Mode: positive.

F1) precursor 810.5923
184.0307;100.0
537.5276;10.9
551.5049;5.1
565.6837;3.5
627.5977;3.8
669.6562;3.9
751.5505;29.8
752.5884;18.6 = C44H83NO6P+ (loss of C2H2O2)
792.6639;11.0
793.7783;5.7
Interpretation: Probably PC 38:4, C46H85NO8P, as [M]+. Eluted at 76.8 min.

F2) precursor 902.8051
577.5345;11.7
601.4998;29.4
602.5991;7.4
603.5553;100.0 = C39H73NO3+•
605.5554;26.3
628.8525;6.5
629.5652;31.1 = C38H77O6+
884.7456;11.1
885.7870;60.5 = C57H105O6+ (loss of NH3)
902.8055;8.2 = precursor
Interpretation: Ion formula C57H108NO6+; adduct and structure open. Class: Glycerolipids. This scan alone may not settle the call. Eluted at 76.9 min.

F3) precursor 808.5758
183.9879;100.0
392.3289;5.4 = C28H42N+
537.5712;8.2
625.5171;10.3 = C41H69O4+
667.5518;11.8
684.7789;6.8
749.5034;48.3 = C41H75NaO8P+ (loss of C3H9N)
750.5574;54.5
790.6603;12.6
791.7195;5.9
Interpretation: Tentatively the lipid PC 36:2 (C44H84NO8P, [M+Na]+). Eluted at 76.9 min.

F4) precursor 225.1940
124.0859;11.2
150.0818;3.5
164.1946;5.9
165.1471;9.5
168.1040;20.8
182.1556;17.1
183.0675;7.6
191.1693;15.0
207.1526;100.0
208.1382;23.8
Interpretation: Ion formula C13H25N2O+; adduct and structure open. This scan alone may not settle the call. Much of the strong signal is not assigned to this ion. Eluted at 77.0 min.

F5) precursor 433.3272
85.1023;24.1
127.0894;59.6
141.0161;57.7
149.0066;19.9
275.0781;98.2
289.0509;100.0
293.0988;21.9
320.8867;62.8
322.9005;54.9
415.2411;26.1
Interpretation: Ion formula probably C27H45O4+. This scan alone may not settle the call. Much of the strong signal is not assigned to this ion. Eluted at 77.0 min.

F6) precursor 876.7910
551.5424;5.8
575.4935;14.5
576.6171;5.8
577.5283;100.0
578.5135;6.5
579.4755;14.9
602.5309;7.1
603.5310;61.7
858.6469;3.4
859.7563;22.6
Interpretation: Ion formula C55H106NO6+; adduct and structure open. Eluted at 77.1 min.

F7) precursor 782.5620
184.0425;100.0
392.3329;3.2
509.4364;3.4
523.5782;6.1 = C36H75O+
537.5238;4.3
599.5554;9.2 = C37H75O5+
641.7203;13.5
723.5530;64.8 = C42H78NO6P+•
724.5699;30.4
764.8113;7.0
Interpretation: Probably PC 36:4, C44H80NO8P, as [M+H]+. Eluted at 77.1 min.

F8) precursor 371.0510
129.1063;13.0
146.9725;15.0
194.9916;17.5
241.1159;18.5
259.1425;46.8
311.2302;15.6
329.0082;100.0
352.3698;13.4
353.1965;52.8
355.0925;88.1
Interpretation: Likely metal adduct ion. This scan alone may not settle the call. Eluted at 77.2 min.

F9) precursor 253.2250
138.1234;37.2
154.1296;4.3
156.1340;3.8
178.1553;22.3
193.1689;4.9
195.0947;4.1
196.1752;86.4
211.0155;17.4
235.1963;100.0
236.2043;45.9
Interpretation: Ion formula C15H29N2O+; adduct and structure open. This scan alone may not settle the call. Much of the strong signal is not assigned to this ion. Eluted at 77.2 min.

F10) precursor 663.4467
439.1999;15.2 = C26H32O4P+
495.2624;100.0 = C30H40O4P+
551.3240;63.1 = C34H48O4P+
607.3860;15.7 = C38H56O4P+ (loss of C4H8)
Interpretation: Likely Tris(2,4-di-tert-butylphenyl)phosphate, CC(C)(C)c1ccc(OP(=O)(Oc2ccc(C(C)(C)C)cc2C(C)(C)C)Oc2ccc(C(C)(C)C)cc2C(C)(C)C)c(C(C)(C)C)c1 or a close isomer (C42H63O4P, [M+H]+). Eluted at 77.2 min.
Chance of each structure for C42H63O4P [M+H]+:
- Tris(2,4-di-tert-butylphenyl)phosphate, CC(C)(C)c1ccc(OP(=O)(Oc2ccc(C(C)(C)C)cc2C(C)(C)C)Oc2ccc(C(C)(C)C)cc2C(C)(C)C)c(C(C)(C)C)c1, p=40%
- tris(3,5-ditert-butylphenyl) phosphate, CC(C)(C)c1cc(OP(=O)(Oc2cc(C(C)(C)C)cc(C(C)(C)C)c2)Oc2cc(C(C)(C)C)cc(C(C)(C)C)c2)cc(C(C)(C)C)c1, p=4%
- not listed, p=56%

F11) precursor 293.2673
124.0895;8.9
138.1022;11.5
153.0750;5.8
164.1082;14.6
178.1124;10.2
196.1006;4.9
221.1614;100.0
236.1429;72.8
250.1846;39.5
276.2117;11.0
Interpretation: Ion formula C17H33N4+; adduct and structure open. This scan alone may not settle the call. Much of the strong signal is not assigned to this ion. Eluted at 77.4 min.

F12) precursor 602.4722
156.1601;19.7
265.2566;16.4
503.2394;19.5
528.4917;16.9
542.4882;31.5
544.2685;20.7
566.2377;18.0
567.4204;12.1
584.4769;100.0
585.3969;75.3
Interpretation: Ion formula probably C37H64NO5+. This scan alone may not settle the call. Much of the strong signal is not assigned to this ion. Eluted at 77.5 min.

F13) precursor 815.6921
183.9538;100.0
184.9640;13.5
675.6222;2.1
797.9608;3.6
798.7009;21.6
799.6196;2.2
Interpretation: Ion formula probably C47H96N2O6P+. Eluted at 77.5 min.

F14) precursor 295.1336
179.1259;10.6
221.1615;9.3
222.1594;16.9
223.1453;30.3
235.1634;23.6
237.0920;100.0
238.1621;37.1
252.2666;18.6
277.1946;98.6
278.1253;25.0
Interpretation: Likely siloxane background ion. This scan alone may not settle the call. Eluted at 77.6 min.

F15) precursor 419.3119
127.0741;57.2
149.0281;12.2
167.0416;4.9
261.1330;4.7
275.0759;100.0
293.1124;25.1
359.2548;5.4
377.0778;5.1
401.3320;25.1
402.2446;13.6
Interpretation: Ion formula probably C26H43O4+. Much of the strong signal is not assigned to this ion. Eluted at 77.6 min.

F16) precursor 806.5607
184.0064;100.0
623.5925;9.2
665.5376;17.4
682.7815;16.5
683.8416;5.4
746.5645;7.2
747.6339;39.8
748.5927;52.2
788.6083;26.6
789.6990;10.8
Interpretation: Ion formula probably C46H81NO8P+. This scan alone may not settle the call. Eluted at 77.7 min.

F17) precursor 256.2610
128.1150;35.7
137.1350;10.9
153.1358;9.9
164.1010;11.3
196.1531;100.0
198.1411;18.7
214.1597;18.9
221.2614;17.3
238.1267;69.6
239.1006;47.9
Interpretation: Ion formula probably C16H34NO+. Much of the strong signal is not assigned to this ion. Eluted at 77.7 min.

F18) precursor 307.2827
98.0960;59.7 = C6H12N+
138.1269;100.0 = C9H16N+
139.1223;5.0 = C8H15N2+
153.1376;43.3 = C9H17N2+
178.1579;82.6 = C12H20N+
179.1531;8.1 = C11H19N2+
193.1685;18.1 = C12H21N2+
195.1844;5.6 = C12H23N2+
250.2262;24.6 = C15H28N3+ (loss of C3H7N)
290.2578;5.1 = C18H32N3+ (loss of NH3)
Interpretation: [M+H]+ of C18H34N4; a weak lead is CCC1CC(=NN=C2CC(C)(C)NC(C)(C)C2)CC(C)(C)N1 or something close to it. Eluted at 77.8 min.
Chance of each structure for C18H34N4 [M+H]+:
- CC1(C)CC(=NN=C2CC(C)(C)NC(C)(C)C2)CC(C)(C)N1, p=22%
- CCC1CC(=NN=C2CC(C)(C)NC(C)(C)C2)CC(C)(C)N1, p=9%
- not listed, p=69%

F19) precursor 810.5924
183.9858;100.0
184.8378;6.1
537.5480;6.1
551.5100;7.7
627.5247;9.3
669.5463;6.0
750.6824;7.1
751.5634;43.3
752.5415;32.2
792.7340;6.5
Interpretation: Ion formula probably C46H85NO8P+. Much of the strong signal is not assigned to this ion. Eluted at 77.8 min.

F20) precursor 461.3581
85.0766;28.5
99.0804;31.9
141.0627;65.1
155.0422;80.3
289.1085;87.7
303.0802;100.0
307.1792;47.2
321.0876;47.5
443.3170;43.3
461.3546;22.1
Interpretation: Ion formula C29H49O4+; adduct and structure open. This scan alone may not settle the call. Much of the strong signal is not assigned to this ion. Eluted at 77.9 min.

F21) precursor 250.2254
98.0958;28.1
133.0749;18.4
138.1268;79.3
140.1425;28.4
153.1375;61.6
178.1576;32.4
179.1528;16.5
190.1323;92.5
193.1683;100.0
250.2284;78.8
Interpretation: Small ions: 153.1375 C9H17N2+, 140.1425 C9H18N+, 138.1268 C9H16N+, 98.0958 C6H12N+. Eluted at 78.0 min.

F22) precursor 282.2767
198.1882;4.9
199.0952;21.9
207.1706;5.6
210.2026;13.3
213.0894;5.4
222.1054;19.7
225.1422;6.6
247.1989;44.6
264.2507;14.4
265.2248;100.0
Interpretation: Ion formula probably C18H36NO+. Much of the strong signal is not assigned to this ion. Eluted at 78.0 min.

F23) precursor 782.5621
184.0219;100.0 = C7H6NO5+
509.4431;4.3
523.4988;2.3
537.5933;4.0
599.5834;16.4
641.6475;14.4
722.6061;3.2
723.5225;87.0
724.5200;52.4 = C41H75NO7P+ (loss of C3H6O)
764.7227;3.7
Interpretation: Tentatively the lipid PC 36:4 (C44H80NO8P, [M+H]+). Eluted at 78.1 min.

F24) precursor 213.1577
98.0931;9.7
101.1323;7.9 = C7H17+
112.1484;7.0
113.0881;20.2
138.0575;22.5
141.1113;6.8
153.0770;100.0 = C8H11NO2+•
155.0884;32.7
195.1607;14.2
196.1418;8.7
Interpretation: Ion formula probably C11H21N2O2+. Eluted at 78.2 min.

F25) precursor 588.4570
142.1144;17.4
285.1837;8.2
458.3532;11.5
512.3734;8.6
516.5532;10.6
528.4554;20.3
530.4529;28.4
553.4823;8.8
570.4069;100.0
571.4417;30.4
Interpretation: Ion formula probably C36H62NO5+. Eluted at 78.3 min.

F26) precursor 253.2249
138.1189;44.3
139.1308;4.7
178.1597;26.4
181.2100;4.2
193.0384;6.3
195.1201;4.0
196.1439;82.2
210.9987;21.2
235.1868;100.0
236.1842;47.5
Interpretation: Ion formula C15H29N2O+; adduct and structure open. This scan alone may not settle the call. Much of the strong signal is not assigned to this ion. Eluted at 78.3 min.

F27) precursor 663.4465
439.2005;13.5 = C26H32O4P+
495.2629;100.0 = C30H40O4P+
551.3246;63.0 = C34H48O4P+
607.3868;13.5 = C38H56O4P+ (loss of C4H8)
Interpretation: Likely Tris(2,4-di-tert-butylphenyl)phosphate, CC(C)(C)c1ccc(OP(=O)(Oc2ccc(C(C)(C)C)cc2C(C)(C)C)Oc2ccc(C(C)(C)C)cc2C(C)(C)C)c(C(C)(C)C)c1 or a close isomer (C42H63O4P, [M+H]+). Eluted at 78.3 min.
Chance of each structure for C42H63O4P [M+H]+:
- Tris(2,4-di-tert-butylphenyl)phosphate, CC(C)(C)c1ccc(OP(=O)(Oc2ccc(C(C)(C)C)cc2C(C)(C)C)Oc2ccc(C(C)(C)C)cc2C(C)(C)C)c(C(C)(C)C)c1, p=40%
- tris(3,5-ditert-butylphenyl) phosphate, CC(C)(C)c1cc(OP(=O)(Oc2cc(C(C)(C)C)cc(C(C)(C)C)c2)Oc2cc(C(C)(C)C)cc(C(C)(C)C)c2)cc(C(C)(C)C)c1, p=4%
- not listed, p=56%

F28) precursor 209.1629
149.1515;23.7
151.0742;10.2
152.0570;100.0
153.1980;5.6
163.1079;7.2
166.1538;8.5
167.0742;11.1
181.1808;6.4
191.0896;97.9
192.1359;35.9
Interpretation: Ion formula C12H21N2O+; adduct and structure open. This scan alone may not settle the call. Much of the strong signal is not assigned to this ion. Eluted at 78.5 min.

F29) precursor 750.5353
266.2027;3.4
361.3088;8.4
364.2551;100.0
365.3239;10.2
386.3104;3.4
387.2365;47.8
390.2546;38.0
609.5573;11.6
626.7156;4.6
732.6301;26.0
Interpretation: Ion formula probably C43H77NO7P+. Eluted at 78.5 min.

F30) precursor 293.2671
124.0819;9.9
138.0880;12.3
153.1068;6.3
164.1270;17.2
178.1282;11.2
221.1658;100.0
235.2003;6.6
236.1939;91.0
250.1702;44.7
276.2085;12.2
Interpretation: Ion formula C17H33N4+; adduct and structure open. This scan alone may not settle the call. Much of the strong signal is not assigned to this ion. Eluted at 78.5 min.

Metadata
Organism: Mus musculus
Strain: C57BL/6J
Material: lung
Method: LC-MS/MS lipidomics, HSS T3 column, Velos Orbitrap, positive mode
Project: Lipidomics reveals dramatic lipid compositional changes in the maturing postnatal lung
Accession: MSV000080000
